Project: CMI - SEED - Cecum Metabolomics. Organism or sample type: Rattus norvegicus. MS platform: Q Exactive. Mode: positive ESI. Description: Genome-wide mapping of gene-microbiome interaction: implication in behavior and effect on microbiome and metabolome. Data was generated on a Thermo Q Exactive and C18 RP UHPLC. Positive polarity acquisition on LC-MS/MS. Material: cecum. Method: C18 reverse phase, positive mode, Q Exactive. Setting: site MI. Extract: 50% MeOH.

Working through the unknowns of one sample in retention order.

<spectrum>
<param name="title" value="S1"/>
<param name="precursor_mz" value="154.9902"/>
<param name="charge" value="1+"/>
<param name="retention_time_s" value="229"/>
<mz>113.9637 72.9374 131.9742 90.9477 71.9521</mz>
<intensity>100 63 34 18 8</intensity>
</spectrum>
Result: Likely inorganic or metal-containing ion.

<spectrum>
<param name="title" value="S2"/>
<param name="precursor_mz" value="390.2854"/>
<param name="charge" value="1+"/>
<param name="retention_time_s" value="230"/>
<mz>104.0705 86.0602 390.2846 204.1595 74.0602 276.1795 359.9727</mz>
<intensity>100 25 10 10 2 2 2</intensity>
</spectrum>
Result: Tentative composition C20H40NO6+. This scan alone may not settle the call.
Peak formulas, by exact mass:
390.2846: C20H40NO6+ (precursor)
204.1595: C10H22NO3+ loss of C10H18O3
104.0705: C4H10NO2+
86.0602: C4H8NO+

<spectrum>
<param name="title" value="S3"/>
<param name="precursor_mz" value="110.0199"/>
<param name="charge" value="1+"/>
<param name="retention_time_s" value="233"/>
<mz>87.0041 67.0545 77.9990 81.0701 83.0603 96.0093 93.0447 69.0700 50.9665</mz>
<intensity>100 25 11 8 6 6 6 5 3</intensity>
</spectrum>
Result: Unknown.

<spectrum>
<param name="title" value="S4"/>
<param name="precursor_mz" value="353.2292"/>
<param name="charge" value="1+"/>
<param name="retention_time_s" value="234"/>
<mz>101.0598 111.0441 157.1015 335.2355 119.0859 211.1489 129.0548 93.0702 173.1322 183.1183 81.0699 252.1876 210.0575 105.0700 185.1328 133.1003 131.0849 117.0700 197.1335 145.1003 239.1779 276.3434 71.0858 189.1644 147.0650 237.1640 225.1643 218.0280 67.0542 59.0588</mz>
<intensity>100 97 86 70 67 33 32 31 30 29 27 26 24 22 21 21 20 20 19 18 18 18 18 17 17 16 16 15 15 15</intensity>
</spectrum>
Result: Low-mass fragments fit 173.1322 C13H17+, 157.1015 C12H13+, 131.0849 C10H11+, 129.0548 C6H9O3+, 119.0859 C9H11+, 117.0700 C9H9+, 111.0441 C6H7O2+, 105.0700 C8H9+, 101.0598 C5H9O2+, 93.0702 C7H9+, 81.0699 C6H9+, 71.0858 C5H11+, 67.0542 C5H7+.

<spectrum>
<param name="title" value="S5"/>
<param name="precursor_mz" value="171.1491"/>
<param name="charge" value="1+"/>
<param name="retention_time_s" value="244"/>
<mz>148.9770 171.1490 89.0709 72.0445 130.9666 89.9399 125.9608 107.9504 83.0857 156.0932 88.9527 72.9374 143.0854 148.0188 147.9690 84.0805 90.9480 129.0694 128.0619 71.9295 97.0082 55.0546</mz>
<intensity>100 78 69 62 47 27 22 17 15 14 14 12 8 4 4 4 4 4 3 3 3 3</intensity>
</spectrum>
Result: Tentative composition C9H19N2O+.

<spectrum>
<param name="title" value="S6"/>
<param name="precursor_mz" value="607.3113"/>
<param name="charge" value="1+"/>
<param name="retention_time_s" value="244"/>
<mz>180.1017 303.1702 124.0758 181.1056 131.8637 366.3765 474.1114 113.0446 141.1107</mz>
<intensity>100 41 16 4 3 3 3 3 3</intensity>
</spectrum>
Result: C33H43N4O7+; most likely C33H42N4O7 as [M+H]+. No structure assigned.
Peak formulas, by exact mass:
303.1702: C17H23N2O3+
180.1017: C10H14NO2+
124.0758: C7H10NO+

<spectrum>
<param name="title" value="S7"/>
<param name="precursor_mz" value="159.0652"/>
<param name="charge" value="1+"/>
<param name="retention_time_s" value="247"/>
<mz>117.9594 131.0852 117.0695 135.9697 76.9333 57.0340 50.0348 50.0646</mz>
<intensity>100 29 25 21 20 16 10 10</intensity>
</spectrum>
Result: Tentative composition C7H11O4+. This scan alone may not settle the call.

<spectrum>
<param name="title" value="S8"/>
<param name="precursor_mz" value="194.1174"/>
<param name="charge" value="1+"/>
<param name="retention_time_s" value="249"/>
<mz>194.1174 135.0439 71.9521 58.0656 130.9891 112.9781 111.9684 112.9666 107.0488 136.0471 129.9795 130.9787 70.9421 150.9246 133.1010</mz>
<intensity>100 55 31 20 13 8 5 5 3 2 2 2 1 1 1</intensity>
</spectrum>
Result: C11H16NO2+; most likely C11H16NO2 as [M]+. No structure assigned.
Peak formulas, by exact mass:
194.1174: C11H16NO2+ (precursor)
135.0439: C8H7O2+ loss of C3H9N
107.0488: C7H7O+ loss of C4H9NO
58.0656: C3H8N+ loss of C8H8O2
Ranked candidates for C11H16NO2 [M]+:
(4-carboxyphenyl)methyl-trimethylazanium, C[N+](C)(C)Cc1ccc(C(=O)O)cc1 0.48
(3-carboxyphenyl)methyl-trimethylazanium, C[N+](C)(C)Cc1cccc(C(=O)O)c1 0.03
not listed 0.49

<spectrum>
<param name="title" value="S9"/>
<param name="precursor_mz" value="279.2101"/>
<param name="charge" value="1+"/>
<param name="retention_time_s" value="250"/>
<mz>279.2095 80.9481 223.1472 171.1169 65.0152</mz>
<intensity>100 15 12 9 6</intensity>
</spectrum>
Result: Tentative composition C21H27+. This scan alone may not settle the call.
Peak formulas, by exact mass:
279.2095: C21H27+ (precursor)
223.1472: C17H19+ loss of C4H8
171.1169: C13H15+ loss of C8H12

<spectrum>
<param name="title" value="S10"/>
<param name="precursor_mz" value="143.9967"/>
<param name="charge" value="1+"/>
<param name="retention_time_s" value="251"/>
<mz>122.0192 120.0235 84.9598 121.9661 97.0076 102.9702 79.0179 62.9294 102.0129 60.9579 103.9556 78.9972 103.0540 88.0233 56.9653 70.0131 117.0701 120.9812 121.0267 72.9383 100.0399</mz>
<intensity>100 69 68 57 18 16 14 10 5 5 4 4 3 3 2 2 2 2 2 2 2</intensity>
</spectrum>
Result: Likely inorganic or metal-containing ion. This scan alone may not settle the call.

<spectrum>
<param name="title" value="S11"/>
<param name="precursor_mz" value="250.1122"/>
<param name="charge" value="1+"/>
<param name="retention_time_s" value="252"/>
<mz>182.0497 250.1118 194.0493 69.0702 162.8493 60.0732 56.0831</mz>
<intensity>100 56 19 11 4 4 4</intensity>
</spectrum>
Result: Tentatively N-(3-methylbut-2-enyl)-2-methylsulfanyl-7H-purin-6-amine, CSc1nc(NCC=C(C)C)c2[nH]cnc2n1 (C11H15N5S, [M+H]+).
Peak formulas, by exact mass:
250.1118: C11H16N5S+ (precursor)
194.0493: C7H8N5S+ loss of C4H8
182.0497: C6H8N5S+ loss of C5H8
69.0702: C5H9+ loss of C6H7N5S
Ranked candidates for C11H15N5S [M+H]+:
N-(3-methylbut-2-enyl)-2-methylsulfanyl-7H-purin-6-amine, CSc1nc(NCC=C(C)C)c2[nH]cnc2n1 0.61
not listed 0.39

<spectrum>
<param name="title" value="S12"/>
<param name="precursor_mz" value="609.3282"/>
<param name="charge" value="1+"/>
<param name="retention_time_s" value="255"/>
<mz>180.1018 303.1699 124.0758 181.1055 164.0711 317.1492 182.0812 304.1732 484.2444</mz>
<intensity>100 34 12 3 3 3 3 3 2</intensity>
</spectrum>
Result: Tentative composition C33H45N4O7+.
Peak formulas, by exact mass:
303.1699: C17H23N2O3+
180.1018: C10H14NO2+
124.0758: C7H10NO+

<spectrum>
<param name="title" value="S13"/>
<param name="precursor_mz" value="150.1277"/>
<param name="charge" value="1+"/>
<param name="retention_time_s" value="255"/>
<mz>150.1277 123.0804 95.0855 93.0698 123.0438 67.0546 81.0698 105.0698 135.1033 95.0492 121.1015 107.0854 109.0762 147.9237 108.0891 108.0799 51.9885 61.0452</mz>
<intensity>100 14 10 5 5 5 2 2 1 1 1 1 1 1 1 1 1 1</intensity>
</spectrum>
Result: The ion is C10H16N+. May be an in-source fragment.
Peak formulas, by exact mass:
150.1277: C10H16N+ (precursor)
135.1033: C9H13N+•
121.1015: C9H13+ loss of CH3N
108.0799: C7H10N+ loss of C3H6
107.0854: C8H11+ loss of C2H5N
105.0698: C8H9+ loss of C2H7N
95.0855: C7H11+ loss of C3H5N
93.0698: C7H9+ loss of C3H7N
81.0698: C6H9+ loss of C4H7N
67.0546: C5H7+ loss of C5H9N

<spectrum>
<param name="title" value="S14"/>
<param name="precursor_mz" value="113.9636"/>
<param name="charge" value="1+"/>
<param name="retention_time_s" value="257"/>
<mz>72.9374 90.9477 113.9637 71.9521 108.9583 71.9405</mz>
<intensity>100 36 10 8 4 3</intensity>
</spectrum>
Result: Likely inorganic or metal-containing ion.

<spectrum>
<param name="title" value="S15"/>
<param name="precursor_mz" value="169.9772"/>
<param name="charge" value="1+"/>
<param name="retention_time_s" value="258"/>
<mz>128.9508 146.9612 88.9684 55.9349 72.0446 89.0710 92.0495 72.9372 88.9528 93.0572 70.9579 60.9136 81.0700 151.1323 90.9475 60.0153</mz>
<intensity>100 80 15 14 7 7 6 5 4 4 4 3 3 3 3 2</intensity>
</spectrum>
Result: Likely inorganic or metal-containing ion.

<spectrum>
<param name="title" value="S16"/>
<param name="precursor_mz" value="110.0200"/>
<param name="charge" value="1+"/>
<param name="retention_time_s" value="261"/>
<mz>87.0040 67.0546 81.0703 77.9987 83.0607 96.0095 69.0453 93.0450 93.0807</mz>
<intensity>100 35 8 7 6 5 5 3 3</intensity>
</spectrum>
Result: No confident match or formula.
